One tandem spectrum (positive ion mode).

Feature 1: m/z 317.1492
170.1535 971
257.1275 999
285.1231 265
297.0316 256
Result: Tentative composition C17H21N2O4+. This scan alone may not settle the call. Eluted at 370 s.

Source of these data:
Source given for the study: environmental samples
Mass spectrometer: LTQ Orbitrap Elite
Preparation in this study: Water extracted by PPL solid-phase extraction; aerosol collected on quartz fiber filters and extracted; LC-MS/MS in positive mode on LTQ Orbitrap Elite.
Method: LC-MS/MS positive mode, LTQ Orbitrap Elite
Setting: river water (Tijuana River)
Site: Tijuana River
Material: seawater or river water
Extract: PPL solid-phase extraction
Latitude and longitude as deposited: 32.55 N, 117.08 W
Study: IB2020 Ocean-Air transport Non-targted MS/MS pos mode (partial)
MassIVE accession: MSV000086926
